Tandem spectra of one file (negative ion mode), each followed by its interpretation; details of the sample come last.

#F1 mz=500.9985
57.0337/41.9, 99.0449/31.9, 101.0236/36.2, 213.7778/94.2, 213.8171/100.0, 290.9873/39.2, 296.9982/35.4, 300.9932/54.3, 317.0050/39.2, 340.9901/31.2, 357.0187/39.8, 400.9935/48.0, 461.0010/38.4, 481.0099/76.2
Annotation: No confident formula. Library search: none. The spectrum may be mixed. RT = 400 s Energy setting: 40.

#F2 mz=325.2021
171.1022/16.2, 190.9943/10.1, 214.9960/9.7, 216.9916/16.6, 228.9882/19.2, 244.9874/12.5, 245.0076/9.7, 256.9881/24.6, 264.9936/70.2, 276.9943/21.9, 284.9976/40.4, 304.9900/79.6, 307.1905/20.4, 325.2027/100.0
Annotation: No confident formula. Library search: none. The spectrum may be mixed. RT = 395 s Energy setting: 40.

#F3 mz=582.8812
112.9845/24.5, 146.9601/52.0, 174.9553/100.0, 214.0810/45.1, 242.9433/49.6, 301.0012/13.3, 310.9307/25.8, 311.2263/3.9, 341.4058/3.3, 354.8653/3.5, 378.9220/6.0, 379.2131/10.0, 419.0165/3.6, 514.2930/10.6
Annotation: Reads as inorganic or metal-containing ion. (p = 0.80) The spectrum may be mixed. RT = 400 s Energy setting: 40.

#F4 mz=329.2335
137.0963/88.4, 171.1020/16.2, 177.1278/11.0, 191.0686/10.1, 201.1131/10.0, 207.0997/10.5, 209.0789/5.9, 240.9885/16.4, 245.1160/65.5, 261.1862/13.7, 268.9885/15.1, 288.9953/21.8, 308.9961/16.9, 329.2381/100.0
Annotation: No confident formula. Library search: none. The spectrum may be mixed. RT = 401 s Energy setting: 40.

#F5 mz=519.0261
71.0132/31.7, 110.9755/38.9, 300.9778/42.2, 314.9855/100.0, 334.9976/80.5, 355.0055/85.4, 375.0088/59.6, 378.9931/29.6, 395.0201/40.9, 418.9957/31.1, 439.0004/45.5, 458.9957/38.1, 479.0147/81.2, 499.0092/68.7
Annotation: No confident formula. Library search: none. The spectrum may be mixed. RT = 395 s Energy setting: 40.

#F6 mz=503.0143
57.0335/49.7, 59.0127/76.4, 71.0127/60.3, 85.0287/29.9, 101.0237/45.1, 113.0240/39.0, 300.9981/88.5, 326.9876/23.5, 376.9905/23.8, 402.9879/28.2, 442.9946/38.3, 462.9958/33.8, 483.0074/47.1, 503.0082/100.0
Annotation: No confident formula. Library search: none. The spectrum may be mixed. RT = 398 s Energy setting: 40.

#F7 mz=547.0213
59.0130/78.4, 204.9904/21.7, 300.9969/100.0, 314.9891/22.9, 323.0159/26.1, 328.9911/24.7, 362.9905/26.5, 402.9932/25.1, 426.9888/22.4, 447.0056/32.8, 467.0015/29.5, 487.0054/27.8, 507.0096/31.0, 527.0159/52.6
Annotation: No confident formula. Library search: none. The spectrum may be mixed. RT = 399 s Energy setting: 40.

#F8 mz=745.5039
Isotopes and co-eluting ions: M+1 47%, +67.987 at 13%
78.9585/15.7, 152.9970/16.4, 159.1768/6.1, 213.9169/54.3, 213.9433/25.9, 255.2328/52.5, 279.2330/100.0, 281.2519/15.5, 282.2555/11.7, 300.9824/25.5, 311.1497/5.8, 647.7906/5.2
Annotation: The ion is C40H74O10P-. A better scan would help confirm this. RT = 403 s Energy setting: 40.

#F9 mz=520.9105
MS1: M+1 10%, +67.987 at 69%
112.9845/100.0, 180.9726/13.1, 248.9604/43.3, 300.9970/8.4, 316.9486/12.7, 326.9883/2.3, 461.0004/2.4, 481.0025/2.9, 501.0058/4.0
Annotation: Reads as inorganic or metal-containing ion. (p = 0.80). RT = 396 s Energy setting: 40.

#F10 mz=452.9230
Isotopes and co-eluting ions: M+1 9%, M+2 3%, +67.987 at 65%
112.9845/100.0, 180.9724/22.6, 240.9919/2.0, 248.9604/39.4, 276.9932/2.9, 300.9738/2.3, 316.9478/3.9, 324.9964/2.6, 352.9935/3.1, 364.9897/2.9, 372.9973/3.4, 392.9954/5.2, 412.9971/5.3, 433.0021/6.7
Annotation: Reads as inorganic or metal-containing ion. (p = 0.80). RT = 396 s Energy setting: 40.

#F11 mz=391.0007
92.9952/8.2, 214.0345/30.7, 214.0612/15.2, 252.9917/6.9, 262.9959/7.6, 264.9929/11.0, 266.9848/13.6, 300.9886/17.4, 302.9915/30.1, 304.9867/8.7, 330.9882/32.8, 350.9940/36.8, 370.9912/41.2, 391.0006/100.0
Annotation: Reads as metal adduct ion. (p = 0.57) The spectrum may be mixed. RT = 404 s Energy setting: 40.

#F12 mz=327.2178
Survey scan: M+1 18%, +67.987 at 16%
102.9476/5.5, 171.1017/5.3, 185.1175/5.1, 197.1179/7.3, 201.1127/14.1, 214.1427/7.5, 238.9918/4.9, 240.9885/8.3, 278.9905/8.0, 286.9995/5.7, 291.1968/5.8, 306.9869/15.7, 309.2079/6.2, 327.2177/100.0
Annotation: No confident formula. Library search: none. RT = 394 s Energy setting: 40.

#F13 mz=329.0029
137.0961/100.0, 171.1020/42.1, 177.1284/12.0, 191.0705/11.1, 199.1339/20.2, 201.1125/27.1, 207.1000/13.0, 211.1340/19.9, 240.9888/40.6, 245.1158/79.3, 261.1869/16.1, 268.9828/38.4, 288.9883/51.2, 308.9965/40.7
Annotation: No confident formula. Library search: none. The spectrum may be mixed. RT = 403 s Energy setting: 40.

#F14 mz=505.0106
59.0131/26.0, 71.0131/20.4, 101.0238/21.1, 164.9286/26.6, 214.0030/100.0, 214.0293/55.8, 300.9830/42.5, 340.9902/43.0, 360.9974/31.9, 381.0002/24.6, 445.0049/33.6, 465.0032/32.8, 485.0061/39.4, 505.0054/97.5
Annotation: No confident formula. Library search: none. The spectrum may be mixed. RT = 398 s Energy setting: 40.

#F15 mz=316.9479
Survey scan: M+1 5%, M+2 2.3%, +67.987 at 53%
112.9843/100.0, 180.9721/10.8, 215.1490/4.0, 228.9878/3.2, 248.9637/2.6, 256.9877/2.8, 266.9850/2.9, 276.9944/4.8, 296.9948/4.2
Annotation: Reads as salt cluster ion (C5HO6F6Na2-). (p = 0.86). RT = 397 s Energy setting: 40.

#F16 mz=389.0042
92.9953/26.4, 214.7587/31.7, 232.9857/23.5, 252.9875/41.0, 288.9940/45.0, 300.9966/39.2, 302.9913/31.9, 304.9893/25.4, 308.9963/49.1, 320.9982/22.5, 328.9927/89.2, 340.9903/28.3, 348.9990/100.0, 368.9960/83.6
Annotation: Neutral losses: HF to 368.9960. No confident formula. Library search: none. The spectrum may be mixed. RT = 394 s Energy setting: 40.

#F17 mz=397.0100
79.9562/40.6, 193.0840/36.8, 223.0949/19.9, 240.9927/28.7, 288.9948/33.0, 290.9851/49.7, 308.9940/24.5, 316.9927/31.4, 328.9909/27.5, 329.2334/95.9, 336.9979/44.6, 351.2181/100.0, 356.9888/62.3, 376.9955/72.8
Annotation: No confident formula. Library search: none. The spectrum may be mixed. RT = 395 s Energy setting: 40.

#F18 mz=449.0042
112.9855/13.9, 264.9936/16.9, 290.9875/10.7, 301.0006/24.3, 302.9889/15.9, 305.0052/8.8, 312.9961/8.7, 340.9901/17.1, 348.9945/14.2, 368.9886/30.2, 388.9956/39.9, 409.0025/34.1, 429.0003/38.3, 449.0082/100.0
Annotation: Reads as metal adduct ion. (p = 0.58) The spectrum may be mixed. RT = 402 s Energy setting: 40.

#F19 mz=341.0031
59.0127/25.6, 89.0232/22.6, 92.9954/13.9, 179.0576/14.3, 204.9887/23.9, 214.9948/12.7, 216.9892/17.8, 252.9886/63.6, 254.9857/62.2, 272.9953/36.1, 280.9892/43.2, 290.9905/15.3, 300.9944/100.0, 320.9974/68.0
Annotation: No confident formula. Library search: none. The spectrum may be mixed. RT = 399 s Energy setting: 40.

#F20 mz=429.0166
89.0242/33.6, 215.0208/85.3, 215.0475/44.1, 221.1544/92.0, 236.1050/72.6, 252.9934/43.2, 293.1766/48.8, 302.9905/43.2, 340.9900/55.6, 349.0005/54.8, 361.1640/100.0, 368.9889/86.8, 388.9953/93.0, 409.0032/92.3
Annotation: No confident formula. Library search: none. The spectrum may be mixed. RT = 398 s Energy setting: 40.

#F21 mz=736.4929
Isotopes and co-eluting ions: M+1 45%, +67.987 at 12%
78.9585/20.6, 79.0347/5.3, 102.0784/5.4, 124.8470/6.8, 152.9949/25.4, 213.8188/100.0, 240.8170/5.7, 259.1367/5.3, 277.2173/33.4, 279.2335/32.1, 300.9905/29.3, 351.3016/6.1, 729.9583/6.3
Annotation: Best ion formula, uncertain: C41H71NO8P-. A better scan would help confirm this. RT = 399 s Energy setting: 40.

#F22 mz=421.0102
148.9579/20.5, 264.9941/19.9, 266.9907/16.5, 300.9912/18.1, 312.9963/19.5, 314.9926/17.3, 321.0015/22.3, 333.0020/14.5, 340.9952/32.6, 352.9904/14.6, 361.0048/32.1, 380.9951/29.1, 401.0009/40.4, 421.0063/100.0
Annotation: Neutral losses: HF to 401.0009. No confident formula. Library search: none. The spectrum may be mixed. RT = 398 s Energy setting: 40.

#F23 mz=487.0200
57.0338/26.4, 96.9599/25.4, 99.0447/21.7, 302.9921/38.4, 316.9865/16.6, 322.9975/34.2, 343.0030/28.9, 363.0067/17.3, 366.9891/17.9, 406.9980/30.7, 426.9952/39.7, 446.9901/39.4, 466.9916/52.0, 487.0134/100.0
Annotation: Neutral losses: C2H4O2 to 426.9952. No confident formula. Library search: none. The spectrum may be mixed. RT = 402 s Energy setting: 40.

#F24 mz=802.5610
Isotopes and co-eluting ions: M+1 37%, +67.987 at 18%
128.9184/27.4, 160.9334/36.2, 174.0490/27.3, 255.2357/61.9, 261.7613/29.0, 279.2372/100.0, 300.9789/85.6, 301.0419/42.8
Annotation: The ion is C43H81NO10P-. Much of the strong signal is not assigned to this ion. RT = 398 s Energy setting: 40.

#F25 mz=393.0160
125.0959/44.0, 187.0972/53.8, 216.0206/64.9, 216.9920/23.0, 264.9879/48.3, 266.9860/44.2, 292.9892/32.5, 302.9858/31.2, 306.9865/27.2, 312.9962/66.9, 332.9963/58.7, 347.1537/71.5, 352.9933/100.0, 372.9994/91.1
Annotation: Reads as metal adduct ion. (p = 0.51) The spectrum may be mixed. RT = 402 s Energy setting: 40.

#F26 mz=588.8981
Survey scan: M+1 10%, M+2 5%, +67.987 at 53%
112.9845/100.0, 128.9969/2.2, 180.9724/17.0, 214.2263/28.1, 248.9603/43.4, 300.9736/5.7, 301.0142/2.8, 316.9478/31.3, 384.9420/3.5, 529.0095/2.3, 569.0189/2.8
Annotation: Reads as inorganic or metal-containing ion. (p = 0.80). RT = 396 s Energy setting: 40.

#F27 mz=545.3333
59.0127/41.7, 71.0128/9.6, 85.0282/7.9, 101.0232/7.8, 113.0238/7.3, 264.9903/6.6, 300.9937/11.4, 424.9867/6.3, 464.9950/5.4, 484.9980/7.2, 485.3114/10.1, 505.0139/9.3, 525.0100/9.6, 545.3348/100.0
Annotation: No confident formula. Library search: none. The spectrum may be mixed. RT = 396 s Energy setting: 40.

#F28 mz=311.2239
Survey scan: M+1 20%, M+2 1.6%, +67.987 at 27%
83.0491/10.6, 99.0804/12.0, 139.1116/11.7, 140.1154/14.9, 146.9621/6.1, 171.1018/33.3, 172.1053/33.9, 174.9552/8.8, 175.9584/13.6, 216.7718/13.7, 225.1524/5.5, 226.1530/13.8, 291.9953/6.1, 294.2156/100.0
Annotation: The ion is C18H31O4-. A better scan would help confirm this. Much of the strong signal is not assigned to this ion. RT = 400 s Energy setting: 40.

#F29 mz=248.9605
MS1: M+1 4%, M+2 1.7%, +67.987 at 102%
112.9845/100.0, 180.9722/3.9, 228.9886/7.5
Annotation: Reads as salt cluster ion (C4O4F6Na-). (p = 0.97). RT = 401 s Energy setting: 40.

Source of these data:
Source: Triticum aestivum
MS platform: Thermo Q Exactive HF-X Orbitrap
This injection: extract: 80% methanol; method: negative polarity, C18; strain: Zhoumai 22; material: grain; sample source: wheat grains; cultivar: ZM22
Dataset: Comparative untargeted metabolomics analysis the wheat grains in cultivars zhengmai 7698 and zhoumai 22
